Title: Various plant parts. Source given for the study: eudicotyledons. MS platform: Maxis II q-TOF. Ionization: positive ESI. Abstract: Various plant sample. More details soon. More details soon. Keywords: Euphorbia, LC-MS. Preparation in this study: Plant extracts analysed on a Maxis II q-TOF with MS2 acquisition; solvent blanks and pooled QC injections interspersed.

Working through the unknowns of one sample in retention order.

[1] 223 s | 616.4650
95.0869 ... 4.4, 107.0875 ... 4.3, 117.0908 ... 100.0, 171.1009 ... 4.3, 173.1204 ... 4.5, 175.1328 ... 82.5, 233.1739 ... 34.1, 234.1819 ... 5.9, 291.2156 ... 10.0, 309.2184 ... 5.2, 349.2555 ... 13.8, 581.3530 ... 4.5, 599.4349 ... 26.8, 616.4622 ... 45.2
Likely PPG (10), CC(O)COC(C)COC(C)COC(C)COC(C)COC(C)COC(C)COC(C)COC(C)COC(C)CO or a close isomer (C30H62O11, [M+NH4]+). Class: Organooxygen compounds.
Peak assignments: 95.0869 C7H11+ | 117.0908 C6H13O2+ | 175.1328 C9H19O3+ | 599.4349 C30H63O11+ loss of NH3 | 616.4622 precursor
Possible structures for C30H62O11 [M+NH4]+ (probability): PPG (10), CC(O)COC(C)COC(C)COC(C)COC(C)COC(C)COC(C)COC(C)COC(C)COC(C)CO: 45% | CC(O)COC(C)COC(C)COC(C)COC(C)COCC(C)OCC(C)OCC(C)OCC(C)OCC(C)O: 10% | other: 45%

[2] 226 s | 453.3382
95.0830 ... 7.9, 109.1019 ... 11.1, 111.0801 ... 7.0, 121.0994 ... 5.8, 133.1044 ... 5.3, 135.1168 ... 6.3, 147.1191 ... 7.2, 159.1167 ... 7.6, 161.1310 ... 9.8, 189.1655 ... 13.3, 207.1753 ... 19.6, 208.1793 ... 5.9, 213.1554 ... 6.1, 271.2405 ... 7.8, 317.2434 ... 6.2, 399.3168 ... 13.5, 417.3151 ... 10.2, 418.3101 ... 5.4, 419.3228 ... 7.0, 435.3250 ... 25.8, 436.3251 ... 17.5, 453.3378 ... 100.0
The ion is C30H45O3+.

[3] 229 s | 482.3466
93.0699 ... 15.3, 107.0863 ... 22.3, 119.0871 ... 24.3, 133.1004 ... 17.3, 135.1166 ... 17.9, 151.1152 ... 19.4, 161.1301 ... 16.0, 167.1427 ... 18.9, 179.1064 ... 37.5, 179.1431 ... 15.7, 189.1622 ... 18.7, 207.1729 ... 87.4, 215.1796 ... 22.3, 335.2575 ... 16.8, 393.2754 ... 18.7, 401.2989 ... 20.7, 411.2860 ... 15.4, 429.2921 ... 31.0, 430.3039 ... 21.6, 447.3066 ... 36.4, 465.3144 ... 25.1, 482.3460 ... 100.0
Fragments with one fitting formula: 119.0871 C9H11+, 107.0863 C8H11+, 93.0699 C7H9+. No confident formula. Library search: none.

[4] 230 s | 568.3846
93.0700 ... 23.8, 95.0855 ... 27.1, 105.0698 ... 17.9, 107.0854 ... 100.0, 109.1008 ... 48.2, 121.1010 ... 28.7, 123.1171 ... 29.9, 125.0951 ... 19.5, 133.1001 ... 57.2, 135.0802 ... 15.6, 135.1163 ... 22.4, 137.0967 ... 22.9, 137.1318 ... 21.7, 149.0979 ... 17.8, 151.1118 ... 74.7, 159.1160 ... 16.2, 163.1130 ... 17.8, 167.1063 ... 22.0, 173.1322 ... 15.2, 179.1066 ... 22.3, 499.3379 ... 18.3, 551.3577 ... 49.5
Losses from the precursor: NH3 to 551.3577. Fragments with one fitting formula: 163.1130 C11H15O+, 107.0854 C8H11+, 105.0698 C8H9+, 95.0855 C7H11+, 93.0700 C7H9+. No confident formula. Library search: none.

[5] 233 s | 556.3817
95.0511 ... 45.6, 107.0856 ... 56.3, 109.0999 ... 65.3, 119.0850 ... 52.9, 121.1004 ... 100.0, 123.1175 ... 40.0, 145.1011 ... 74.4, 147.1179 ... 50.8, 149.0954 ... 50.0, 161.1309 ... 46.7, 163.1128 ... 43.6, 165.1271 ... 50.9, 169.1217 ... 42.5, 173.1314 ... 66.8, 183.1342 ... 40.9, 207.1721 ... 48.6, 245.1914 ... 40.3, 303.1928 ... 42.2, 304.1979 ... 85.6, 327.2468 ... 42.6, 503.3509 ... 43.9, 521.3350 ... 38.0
Tentative composition C30H54NO8+. This scan alone may not settle the call.

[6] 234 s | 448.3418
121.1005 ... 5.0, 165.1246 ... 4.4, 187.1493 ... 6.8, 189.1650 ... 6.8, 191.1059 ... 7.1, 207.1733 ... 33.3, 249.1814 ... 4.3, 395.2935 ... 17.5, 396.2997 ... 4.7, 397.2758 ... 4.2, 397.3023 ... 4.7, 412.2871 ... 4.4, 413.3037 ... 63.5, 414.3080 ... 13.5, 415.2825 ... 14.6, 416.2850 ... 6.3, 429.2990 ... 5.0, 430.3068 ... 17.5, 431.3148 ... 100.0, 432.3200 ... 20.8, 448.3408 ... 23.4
Losses from the precursor: NH3 to 431.3148, H2O + NH3 to 413.3037. No confident formula. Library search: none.

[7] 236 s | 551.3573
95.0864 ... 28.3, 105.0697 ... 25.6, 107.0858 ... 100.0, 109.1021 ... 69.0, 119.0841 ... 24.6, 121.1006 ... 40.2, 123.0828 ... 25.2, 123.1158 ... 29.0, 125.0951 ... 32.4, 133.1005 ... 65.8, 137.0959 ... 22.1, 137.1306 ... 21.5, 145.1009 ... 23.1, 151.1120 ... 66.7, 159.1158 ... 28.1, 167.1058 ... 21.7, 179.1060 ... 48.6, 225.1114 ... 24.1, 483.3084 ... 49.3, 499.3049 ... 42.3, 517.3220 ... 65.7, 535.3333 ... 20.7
Fragments with one fitting formula: 109.1021 C8H13+, 107.0858 C8H11+, 105.0697 C8H9+, 95.0864 C7H11+. Formula candidates: C29H52NaO8+ (score 0.13, explains 83%). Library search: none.

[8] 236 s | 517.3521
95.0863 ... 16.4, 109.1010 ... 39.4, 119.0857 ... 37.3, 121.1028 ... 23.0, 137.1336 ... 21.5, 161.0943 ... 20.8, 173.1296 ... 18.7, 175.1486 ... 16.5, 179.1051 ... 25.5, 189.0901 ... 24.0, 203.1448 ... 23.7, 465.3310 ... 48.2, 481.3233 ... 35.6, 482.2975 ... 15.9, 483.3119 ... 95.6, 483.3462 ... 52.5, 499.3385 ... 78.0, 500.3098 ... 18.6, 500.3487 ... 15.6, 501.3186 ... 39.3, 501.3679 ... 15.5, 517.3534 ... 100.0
Tentative composition C31H49O6+.
